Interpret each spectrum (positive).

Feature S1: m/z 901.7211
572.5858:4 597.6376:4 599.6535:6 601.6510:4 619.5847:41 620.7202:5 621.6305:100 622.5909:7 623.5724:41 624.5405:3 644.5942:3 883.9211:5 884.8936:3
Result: Likely formula C57H98O6 ([M+Na]+, ion C57H98NaO6+). Class: Glycerolipids. A better scan would help confirm this. Estimated probability 0.92. Retention time: 26.9 min.

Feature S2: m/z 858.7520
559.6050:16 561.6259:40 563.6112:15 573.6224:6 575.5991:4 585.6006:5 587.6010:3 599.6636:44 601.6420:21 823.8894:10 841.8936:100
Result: Best ion formula, uncertain: C54H100NO6+. Much of the strong signal is not assigned to this ion. Retention time: 27.1 min.

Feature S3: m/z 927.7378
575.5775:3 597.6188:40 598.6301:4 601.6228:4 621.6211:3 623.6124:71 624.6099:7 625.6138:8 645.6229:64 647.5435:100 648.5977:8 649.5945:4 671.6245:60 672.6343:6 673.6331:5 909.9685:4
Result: Composition C59H100NaO6+; not identified further. A better scan would help confirm this. Retention time: 27.2 min.

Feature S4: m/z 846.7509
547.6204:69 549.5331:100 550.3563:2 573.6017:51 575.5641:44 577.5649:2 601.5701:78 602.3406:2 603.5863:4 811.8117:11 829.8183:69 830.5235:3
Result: Best ion formula, uncertain: C53H100NO6+. A better scan would help confirm this. Retention time: 27.2 min.

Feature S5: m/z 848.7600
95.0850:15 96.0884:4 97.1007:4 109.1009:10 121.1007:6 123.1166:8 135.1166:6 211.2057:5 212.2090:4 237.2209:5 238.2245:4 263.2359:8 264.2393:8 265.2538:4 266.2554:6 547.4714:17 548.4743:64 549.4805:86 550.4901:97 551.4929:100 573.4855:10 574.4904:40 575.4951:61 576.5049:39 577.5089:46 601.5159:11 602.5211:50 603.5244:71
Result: Composition C53H100NO6+; not identified further. The selected precursor is its M+2 isotope peak. Retention time: 27.3 min.

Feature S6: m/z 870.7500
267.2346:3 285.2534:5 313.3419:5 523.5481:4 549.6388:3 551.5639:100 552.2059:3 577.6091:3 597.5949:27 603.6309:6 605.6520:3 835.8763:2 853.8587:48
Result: Best ion formula, uncertain: C55H100NO6+. Estimated probability 0.73. Retention time: 27.3 min.
Fragment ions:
- 597.5949 = C42H77O+

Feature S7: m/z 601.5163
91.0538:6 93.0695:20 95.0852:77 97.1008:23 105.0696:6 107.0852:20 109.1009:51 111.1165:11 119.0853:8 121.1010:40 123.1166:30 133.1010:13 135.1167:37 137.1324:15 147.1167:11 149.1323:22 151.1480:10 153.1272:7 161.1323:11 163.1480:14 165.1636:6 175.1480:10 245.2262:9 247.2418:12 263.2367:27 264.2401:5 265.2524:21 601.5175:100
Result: Likely formula C39H70O5 ([M+H-H2O]+, ion C39H69O4+). Estimated probability 0.84. Retention time: 27.3 min.
Fragment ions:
- 91.0538 = C7H7+
- 93.0695 = C7H9+
- 95.0852 = C7H11+
- 97.1008 = C7H13+
- 105.0696 = C8H9+
- 107.0852 = C8H11+
- 109.1009 = C8H13+
- 111.1165 = C8H15+
- 119.0853 = C9H11+
- 121.1010 = C9H13+
- 123.1166 = C9H15+
- 133.1010 = C10H13+
- 135.1167 = C10H15+
- 137.1324 = C10H17+
- 147.1167 = C11H15+
- 149.1323 = C11H17+
- 151.1480 = C11H19+
- 153.1272 = C10H17O+
- 161.1323 = C12H17+
- 163.1480 = C12H19+
- 165.1636 = C12H21+
- 175.1480 = C13H19+
- 245.2262 = C18H29+
- 247.2418 = C18H31+
- 263.2367 = C18H31O+
- 265.2524 = C18H33O+
- 601.5175 = precursor

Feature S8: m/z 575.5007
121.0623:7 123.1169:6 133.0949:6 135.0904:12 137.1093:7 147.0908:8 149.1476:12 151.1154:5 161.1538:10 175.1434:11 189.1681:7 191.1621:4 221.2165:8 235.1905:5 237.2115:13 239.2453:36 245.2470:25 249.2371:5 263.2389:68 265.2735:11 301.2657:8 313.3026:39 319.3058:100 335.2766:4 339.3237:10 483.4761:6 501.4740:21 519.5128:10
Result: Best ion formula, uncertain: C37H67O4+. Retention time: 27.3 min.

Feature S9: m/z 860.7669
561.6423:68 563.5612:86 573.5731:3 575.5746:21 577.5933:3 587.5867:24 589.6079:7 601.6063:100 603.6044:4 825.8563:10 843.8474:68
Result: Best ion formula, uncertain: C54H102NO6+. Retention time: 27.5 min.

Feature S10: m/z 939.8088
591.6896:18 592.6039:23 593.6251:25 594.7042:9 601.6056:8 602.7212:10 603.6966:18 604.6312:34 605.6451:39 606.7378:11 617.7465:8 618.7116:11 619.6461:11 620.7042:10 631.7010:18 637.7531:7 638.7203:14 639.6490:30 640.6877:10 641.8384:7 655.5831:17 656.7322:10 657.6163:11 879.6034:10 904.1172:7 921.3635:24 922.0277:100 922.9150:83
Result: Best ion formula, uncertain: C59H107N2O6+. Another ion of the same compound would help confirm this. Retention time: 27.5 min.

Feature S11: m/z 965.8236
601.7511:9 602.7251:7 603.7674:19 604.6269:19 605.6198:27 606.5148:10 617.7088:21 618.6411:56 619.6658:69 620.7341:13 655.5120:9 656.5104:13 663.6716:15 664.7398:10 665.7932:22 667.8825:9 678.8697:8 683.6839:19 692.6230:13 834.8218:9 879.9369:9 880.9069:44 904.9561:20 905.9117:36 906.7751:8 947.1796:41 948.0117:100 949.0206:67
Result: Best ion formula, uncertain: C61H109N2O6+. Another ion of the same compound would help confirm this. Retention time: 27.7 min.

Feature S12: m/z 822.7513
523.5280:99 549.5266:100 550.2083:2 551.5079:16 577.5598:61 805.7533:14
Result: Composition C51H100NO6+; not identified further. A better scan would help confirm this. Retention time: 27.7 min.

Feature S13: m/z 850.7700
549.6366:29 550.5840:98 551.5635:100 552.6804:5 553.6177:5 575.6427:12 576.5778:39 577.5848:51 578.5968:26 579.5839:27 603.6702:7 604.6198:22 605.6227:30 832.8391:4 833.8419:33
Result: Best ion formula, uncertain: C53H102NO6+. The selected precursor is its M+2 isotope peak. Retention time: 27.7 min.

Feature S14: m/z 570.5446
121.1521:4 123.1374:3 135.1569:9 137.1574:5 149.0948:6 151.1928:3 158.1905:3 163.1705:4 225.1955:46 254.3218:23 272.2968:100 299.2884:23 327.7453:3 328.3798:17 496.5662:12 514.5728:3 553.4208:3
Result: Best ion formula, uncertain: C35H72NO4+. A better scan would help confirm this. Retention time: 27.7 min.

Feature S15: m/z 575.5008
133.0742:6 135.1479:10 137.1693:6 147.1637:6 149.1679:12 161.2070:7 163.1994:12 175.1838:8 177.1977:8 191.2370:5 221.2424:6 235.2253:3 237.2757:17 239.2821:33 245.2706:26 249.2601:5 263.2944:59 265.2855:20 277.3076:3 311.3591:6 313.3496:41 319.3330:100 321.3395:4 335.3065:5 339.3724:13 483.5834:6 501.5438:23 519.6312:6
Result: Composition C37H67O4+; not identified further. A better scan would help confirm this. Retention time: 27.8 min.

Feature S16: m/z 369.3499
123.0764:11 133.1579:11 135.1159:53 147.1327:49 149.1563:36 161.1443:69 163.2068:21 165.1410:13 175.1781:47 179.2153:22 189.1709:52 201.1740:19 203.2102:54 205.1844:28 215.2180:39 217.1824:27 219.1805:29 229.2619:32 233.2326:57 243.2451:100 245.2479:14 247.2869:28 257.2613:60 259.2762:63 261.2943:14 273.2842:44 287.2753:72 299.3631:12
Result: Composition C27H45+; not identified further. A better scan would help confirm this. Much of the strong signal is not assigned to this ion. Retention time: 27.8 min.

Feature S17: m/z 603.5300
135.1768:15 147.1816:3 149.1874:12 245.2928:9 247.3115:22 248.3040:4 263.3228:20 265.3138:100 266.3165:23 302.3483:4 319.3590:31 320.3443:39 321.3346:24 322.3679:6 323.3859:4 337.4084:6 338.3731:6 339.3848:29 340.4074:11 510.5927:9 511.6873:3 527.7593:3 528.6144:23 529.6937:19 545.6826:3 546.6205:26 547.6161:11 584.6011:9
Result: Composition C39H71O4+; not identified further. A better scan would help confirm this. Retention time: 27.8 min.

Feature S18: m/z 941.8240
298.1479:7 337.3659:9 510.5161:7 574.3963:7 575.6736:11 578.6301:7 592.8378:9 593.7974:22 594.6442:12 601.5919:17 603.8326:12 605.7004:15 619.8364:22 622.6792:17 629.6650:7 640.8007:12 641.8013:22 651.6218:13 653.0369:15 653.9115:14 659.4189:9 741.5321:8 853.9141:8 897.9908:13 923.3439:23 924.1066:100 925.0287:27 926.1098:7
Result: Best ion formula, uncertain: C59H109N2O6+. Another ion of the same compound would help confirm this. Retention time: 27.8 min.

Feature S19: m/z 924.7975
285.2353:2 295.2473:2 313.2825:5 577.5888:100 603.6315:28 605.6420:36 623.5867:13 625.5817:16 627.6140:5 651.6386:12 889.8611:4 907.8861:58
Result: Composition C59H106NO6+; not identified further. A better scan would help confirm this. Retention time: 27.8 min.

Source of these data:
Organism: Homo sapiens
Acquired on: LTQ Velos ETD
Method: LC-MS/MS lipidomics, positive mode
Material: blood plasma
Data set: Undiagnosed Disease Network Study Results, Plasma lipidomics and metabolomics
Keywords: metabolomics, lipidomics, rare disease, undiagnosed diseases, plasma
